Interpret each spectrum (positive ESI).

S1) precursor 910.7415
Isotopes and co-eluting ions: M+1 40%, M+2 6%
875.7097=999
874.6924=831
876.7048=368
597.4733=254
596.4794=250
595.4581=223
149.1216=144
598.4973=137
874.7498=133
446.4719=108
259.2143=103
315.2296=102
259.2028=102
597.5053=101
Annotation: Ion formula probably C57H98NO7+. The selected precursor is its M+2 isotope peak. Confidence 0.78. Observed at 372 s. Energy setting: 20.

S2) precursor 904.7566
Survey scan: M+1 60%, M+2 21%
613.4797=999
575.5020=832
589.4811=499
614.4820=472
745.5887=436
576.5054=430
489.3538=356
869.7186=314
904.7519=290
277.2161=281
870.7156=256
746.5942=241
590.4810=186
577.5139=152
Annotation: Composition C55H102NO8+; not identified further. Class: Glycerolipids. Confidence 0.99. Observed at 372 s. Energy setting: 20.
Peaks: 904.7519 precursor; 870.7156 C54H96NO7+ loss of CH6O; 869.7186 C55H97O7+ loss of H2O + NH3; 746.5942 C45H80NO7+ loss of C10H22O; 745.5887 C45H79NO7+•; 590.4810 C36H64NO5+; 589.4811 C37H65O5+; 575.5020 C37H67O4+; 489.3538 C37H45+; 277.2161 C18H29O2+

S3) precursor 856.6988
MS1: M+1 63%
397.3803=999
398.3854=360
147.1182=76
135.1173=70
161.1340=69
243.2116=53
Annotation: Composition C53H94NO7+; not identified further. A better scan would help confirm this. Observed at 372 s. Energy setting: 20.

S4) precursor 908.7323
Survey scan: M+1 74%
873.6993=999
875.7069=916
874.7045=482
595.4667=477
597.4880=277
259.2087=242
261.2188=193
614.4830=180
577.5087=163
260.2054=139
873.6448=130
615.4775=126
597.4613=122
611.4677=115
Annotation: Ion formula probably C57H98NO7+. Observed at 373 s. Energy setting: 20.

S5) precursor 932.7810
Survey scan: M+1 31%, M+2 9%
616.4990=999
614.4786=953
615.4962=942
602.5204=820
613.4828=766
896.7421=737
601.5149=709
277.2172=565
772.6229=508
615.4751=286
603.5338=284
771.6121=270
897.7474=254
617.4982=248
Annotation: Composition C57H106NO8+; not identified further. A better scan would help confirm this. Observed at 373 s. Energy setting: 20.

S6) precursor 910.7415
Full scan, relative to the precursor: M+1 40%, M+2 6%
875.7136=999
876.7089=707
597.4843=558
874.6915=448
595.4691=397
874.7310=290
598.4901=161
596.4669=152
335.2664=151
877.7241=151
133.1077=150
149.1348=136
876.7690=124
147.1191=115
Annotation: Ion formula probably C57H98NO7+. The selected precursor is its M+2 isotope peak. Confidence 0.75. Observed at 373 s. Energy setting: 20.

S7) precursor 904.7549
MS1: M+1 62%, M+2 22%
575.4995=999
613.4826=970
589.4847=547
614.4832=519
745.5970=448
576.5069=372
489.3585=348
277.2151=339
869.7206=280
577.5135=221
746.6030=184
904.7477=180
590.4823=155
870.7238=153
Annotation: Ion formula probably C55H102NO8+. Observed at 373 s. Energy setting: 20.

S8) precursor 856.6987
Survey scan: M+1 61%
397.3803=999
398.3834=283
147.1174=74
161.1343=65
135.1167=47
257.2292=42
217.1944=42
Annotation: Tentatively CCCCCC=CCC=CCCCCCCCC(=O)OCC1OC(OC2CCC3(C)C(=CCC4C3CCC3(C)C(C(C)CCC(CC)C(C)C)CCC43)C2)C(O)C(O)C1O or a related isomer (C53H90O7, [M+NH4]+). Class: Steroids and steroid derivatives. Confidence 0.62. Observed at 374 s. Energy setting: 20.
Peaks: 397.3803 C29H49+; 217.1944 C16H25+; 147.1174 C11H15+; 135.1167 C10H15+
Structure candidates for C53H90O7 [M+NH4]+, most likely first: CCCCCC=CCC=CCCCCCCCC(=O)OCC1OC(OC2CCC3(C)C(=CCC4C3CCC3(C)C(C(C)CCC(CC)C(C)C)CCC43)C2)C(O)C(O)C1O: 0.62; CCCCCC=CCC=CCCCCCCCC(=O)OC1C(O)C(CO)OC(OC2CCC3(C)C(=CCC4C3CCC3(C)C(C(C)CCC(CC)C(C)C)CCC43)C2)C1O: 0.09; none of these: 0.29

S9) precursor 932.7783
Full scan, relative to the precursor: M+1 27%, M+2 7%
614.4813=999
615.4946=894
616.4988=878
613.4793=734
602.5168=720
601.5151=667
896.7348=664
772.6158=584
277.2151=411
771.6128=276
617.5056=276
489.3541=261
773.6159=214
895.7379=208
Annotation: Composition C57H104NO8+; not identified further. The selected precursor is its M+2 isotope peak. Confidence 0.95. Observed at 374 s. Energy setting: 20.

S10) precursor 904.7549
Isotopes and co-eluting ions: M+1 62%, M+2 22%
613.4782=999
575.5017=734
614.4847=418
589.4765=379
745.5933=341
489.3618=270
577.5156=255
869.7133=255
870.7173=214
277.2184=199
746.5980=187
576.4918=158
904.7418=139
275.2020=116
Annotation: Ion formula probably C55H102NO8+. A better scan would help confirm this. Observed at 374 s. Energy setting: 20.

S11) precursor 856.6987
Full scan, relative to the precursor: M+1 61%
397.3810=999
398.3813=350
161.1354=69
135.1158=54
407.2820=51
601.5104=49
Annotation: Tentatively CCCCCC=CCC=CCCCCCCCC(=O)OCC1OC(OC2CCC3(C)C(=CCC4C3CCC3(C)C(C(C)CCC(CC)C(C)C)CCC43)C2)C(O)C(O)C1O or a related isomer (C53H90O7, [M+NH4]+). Class: Steroids and steroid derivatives. Confidence 0.59. Observed at 375 s. Energy setting: 20.
Peaks: 397.3810 C29H49+
Structure candidates for C53H90O7 [M+NH4]+, most likely first: CCCCCC=CCC=CCCCCCCCC(=O)OCC1OC(OC2CCC3(C)C(=CCC4C3CCC3(C)C(C(C)CCC(CC)C(C)C)CCC43)C2)C(O)C(O)C1O: 0.59; CCCCCC=CCC=CCCCCCCCC(=O)OC1C(O)C(CO)OC(OC2CCC3(C)C(=CCC4C3CCC3(C)C(C(C)CCC(CC)C(C)C)CCC43)C2)C1O: 0.10; CCCCCCC=CCC=CCCCCCCCC(=O)OCC1OC(OC2CCC3(C)C(=CCC4C3CCC3(C)C(C(C)CCC(C)C(C)C)CCC43)C2)C(O)C(O)C1O: 0.05; none of these: 0.26

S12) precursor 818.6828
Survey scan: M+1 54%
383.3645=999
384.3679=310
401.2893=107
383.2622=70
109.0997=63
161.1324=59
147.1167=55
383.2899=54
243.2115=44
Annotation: Composition C50H92NO7+; not identified further. A better scan would help confirm this. Observed at 375 s. Energy setting: 20.

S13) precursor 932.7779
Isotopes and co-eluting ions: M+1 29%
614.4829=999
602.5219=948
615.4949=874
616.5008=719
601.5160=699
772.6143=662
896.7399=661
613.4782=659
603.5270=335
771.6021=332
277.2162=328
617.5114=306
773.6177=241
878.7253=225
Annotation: Composition C57H104NO8+; not identified further. The selected precursor is its M+2 isotope peak. Observed at 376 s. Energy setting: 20.

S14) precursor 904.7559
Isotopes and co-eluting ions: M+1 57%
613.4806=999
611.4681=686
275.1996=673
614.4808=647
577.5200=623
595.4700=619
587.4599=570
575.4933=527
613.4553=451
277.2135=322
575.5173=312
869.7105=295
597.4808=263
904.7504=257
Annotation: Composition C55H102NO8+; not identified further. A better scan would help confirm this. Observed at 376 s. Energy setting: 20.

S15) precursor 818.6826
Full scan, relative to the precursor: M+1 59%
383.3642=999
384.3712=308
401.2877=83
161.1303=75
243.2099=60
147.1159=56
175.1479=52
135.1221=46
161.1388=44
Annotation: Composition C50H92NO7+; not identified further. A better scan would help confirm this. Observed at 376 s. Energy setting: 20.

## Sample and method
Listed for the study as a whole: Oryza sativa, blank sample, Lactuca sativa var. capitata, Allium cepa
Instrument: Waters Xevo G2 Q-Tof
Run details: biomaterial provider: National BioResource Project; organism: Glycine max; tissue: seed; cultivar: TK780
Dataset: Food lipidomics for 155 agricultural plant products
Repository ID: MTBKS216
